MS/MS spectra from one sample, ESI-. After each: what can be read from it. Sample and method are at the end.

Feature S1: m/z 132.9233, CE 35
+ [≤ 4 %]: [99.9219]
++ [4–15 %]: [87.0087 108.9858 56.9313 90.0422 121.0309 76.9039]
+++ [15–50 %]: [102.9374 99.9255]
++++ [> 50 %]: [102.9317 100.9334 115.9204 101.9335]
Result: Likely inorganic or metal-containing ion. Retention time: 591 s.

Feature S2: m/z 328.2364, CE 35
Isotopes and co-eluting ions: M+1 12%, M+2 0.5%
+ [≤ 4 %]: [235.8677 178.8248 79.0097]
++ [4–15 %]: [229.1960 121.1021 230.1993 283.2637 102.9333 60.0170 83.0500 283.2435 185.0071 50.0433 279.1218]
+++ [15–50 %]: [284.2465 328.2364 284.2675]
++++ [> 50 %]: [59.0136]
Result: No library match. No confident formula. Precursor loses CO2 to 284.2465. Retention time: 591 s.

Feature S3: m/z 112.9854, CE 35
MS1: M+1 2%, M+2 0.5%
+ [≤ 4 %]: [112.9855 [C2F3O2- (precursor)]]
++ [4–15 %]: [84.9905 [CF3O- (loss of CO)]]
++++ [> 50 %]: [68.9955 [CF3- (loss of CO2)]]
Result: Ion formula probably C2F3O2-. Retention time: 592 s.
Ranked candidates for C2HF3O2 [M-H]-: Trifluoroacetic acid, O=C(O)C(F)(F)F, p=49%; none of these, p=51%

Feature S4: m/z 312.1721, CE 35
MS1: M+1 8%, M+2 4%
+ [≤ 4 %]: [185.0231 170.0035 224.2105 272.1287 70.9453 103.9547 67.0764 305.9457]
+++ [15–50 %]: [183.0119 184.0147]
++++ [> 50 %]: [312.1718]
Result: Ion C17H27O3S-, likely [M-H]- of C17H28O3S; structure open. Class: Benzene and substituted derivatives. What was isolated is the M+1 isotope of that ion. Retention time: 592 s.

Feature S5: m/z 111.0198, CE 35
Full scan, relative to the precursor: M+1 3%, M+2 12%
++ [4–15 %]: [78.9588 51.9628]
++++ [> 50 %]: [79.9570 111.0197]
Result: Likely inorganic or metal-containing ion. A better scan would help confirm this. Retention time: 592 s.

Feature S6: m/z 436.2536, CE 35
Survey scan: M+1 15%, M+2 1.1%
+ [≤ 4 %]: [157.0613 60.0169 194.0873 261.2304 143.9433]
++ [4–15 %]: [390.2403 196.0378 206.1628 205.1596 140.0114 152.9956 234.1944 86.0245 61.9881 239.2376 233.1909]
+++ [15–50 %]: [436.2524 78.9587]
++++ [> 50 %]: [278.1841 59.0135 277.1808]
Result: Ion C23H35N2O6-, likely [M-H]- of C23H36N2O6; structure open. Class: Carboxylic acids and derivatives. What was isolated is the M+1 isotope of that ion. Retention time: 593 s.

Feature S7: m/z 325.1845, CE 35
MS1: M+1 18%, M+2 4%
+ [≤ 4 %]: [197.0276 [C9H9O3S-] 170.0041 79.9571 198.0352]
++ [4–15 %]: [184.0198 [C8H8O3S-•]]
+++ [15–50 %]: [183.0119 [C8H7O3S-]]
++++ [> 50 %]: [325.1841 [C18H29O3S- (precursor)]]
Result: [M-H]- of C18H30O3S; a weak lead is 4-dodecan-6-ylbenzenesulfonic acid, CCCCCCC(CCCCC)c1ccc(S(=O)(=O)O)cc1 or something close to it. Class: Benzene and substituted derivatives. Retention time: 593 s.
Ranked candidates for C18H30O3S [M-H]-: 4-dodecan-3-ylbenzenesulfonic acid, CCCCCCCCCC(CC)c1ccc(S(=O)(=O)O)cc1, p=30%; 4-dodecan-2-ylbenzenesulfonic acid, CCCCCCCCCCC(C)c1ccc(S(=O)(=O)O)cc1, p=9%; 4-dodecan-6-ylbenzenesulfonic acid, CCCCCCC(CCCCC)c1ccc(S(=O)(=O)O)cc1, p=3%; 4-(4,6,8-trimethylnonan-3-yl)benzenesulfonic acid, CCC(c1ccc(S(=O)(=O)O)cc1)C(C)CC(C)CC(C)C, p=3%; none of these, p=55%

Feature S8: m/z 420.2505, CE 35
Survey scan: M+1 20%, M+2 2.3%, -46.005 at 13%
+ [≤ 4 %]: [284.2673]
++++ [> 50 %]: [374.2447 [C21H32N3O3- (loss of CH2O2)]]
Result: Ion formula probably C22H34N3O5-. Retention time: 593 s.

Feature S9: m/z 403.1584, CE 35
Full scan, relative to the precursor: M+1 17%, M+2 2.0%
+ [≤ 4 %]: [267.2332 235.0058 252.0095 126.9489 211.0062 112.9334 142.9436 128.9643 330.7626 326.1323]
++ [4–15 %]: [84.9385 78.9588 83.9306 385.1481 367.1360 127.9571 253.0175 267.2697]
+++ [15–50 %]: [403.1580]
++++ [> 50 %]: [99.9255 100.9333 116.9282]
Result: Reads as iron adduct ion (FeC18H34NO3Cl-). Retention time: 594 s.

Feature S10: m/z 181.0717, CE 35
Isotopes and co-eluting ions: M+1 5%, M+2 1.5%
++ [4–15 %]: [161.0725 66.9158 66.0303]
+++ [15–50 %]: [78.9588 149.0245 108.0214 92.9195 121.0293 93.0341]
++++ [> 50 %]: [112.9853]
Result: Ion formula probably C6H13O6-. Much of the strong signal is not assigned to this ion. Retention time: 594 s.

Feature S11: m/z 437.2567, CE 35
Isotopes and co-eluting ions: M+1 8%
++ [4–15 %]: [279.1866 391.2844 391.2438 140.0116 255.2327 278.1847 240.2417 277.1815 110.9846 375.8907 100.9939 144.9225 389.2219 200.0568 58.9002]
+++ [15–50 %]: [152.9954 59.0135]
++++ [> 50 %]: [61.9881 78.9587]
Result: Ion formula probably C23H35N2O6-. What was isolated is the M+2 isotope of that ion. Retention time: 594 s.

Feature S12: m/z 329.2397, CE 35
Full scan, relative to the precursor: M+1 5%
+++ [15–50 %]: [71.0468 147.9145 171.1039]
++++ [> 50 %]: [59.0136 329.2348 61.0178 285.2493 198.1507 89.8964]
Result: Ion formula probably C22H31O2-. What was isolated is the M+2 isotope of that ion. Retention time: 594 s.

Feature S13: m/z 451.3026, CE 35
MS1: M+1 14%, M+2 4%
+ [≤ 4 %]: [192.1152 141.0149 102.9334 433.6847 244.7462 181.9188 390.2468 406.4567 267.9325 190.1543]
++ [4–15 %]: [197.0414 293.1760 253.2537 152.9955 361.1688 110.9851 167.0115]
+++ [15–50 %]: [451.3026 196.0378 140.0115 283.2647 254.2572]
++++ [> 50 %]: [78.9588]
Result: Probably LPE O-17:1, C22H46NO6P, as [M-H]-. What was isolated is the M+1 isotope of that ion. Retention time: 594 s.

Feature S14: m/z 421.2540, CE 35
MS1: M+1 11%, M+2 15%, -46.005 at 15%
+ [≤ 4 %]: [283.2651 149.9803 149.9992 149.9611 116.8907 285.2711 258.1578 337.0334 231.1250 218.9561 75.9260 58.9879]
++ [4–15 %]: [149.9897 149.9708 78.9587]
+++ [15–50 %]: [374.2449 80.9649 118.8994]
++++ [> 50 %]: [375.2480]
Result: Composition C22H34N3O5-; not identified further. What was isolated is the M+1 isotope of that ion. Retention time: 594 s.

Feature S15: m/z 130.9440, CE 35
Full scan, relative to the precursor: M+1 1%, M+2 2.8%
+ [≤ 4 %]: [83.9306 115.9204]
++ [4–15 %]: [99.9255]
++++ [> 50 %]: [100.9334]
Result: Likely inorganic or metal-containing ion. Retention time: 595 s.

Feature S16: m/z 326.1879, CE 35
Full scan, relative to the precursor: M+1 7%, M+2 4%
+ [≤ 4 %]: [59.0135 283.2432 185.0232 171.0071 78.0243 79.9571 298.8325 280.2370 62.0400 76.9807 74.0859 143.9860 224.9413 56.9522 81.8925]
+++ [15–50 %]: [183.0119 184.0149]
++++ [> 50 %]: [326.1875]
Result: Ion C18H29O3S-, likely [M-H]- of C18H30O3S; structure open. Class: Benzene and substituted derivatives. What was isolated is the M+1 isotope of that ion. Retention time: 595 s.

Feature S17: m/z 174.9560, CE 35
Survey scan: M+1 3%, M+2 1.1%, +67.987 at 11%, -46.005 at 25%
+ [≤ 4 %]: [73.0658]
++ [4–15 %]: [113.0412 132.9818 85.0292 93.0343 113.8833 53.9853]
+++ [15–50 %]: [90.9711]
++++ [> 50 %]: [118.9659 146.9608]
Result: Reads as calcium adduct ion (CaC3H3O6-). Retention time: 595 s.

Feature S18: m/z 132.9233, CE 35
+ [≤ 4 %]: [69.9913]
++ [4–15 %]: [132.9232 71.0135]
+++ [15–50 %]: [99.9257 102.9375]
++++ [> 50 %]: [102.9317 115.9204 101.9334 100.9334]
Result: Likely inorganic or metal-containing ion. Retention time: 596 s.

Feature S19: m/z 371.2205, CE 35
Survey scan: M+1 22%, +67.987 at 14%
++ [4–15 %]: [59.0136 [C2H3O2-] 259.2433 [C19H31-] 142.0030 132.1532 306.1265 136.1553 362.4356 269.0933 163.1491 [C12H19-]]
+++ [15–50 %]: [371.2202 [C21H32NaO4- (precursor)]]
++++ [> 50 %]: [303.2328 [C20H31O2- (loss of CHNaO2)]]
Result: Probably FA 20:4, C20H32O2, as [M-H+HCOONa]-. This ion alone may not settle the call. Retention time: 596 s.

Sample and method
Source: Homo sapiens
Acquired on: Thermo Fusion Tribrid Orbitrap
Study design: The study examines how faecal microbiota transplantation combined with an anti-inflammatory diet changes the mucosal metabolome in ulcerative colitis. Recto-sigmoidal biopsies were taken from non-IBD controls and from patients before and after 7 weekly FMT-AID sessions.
Treatment: after FMT-AID
Clinical group: ulcerative colitis
Material: colon biopsy
This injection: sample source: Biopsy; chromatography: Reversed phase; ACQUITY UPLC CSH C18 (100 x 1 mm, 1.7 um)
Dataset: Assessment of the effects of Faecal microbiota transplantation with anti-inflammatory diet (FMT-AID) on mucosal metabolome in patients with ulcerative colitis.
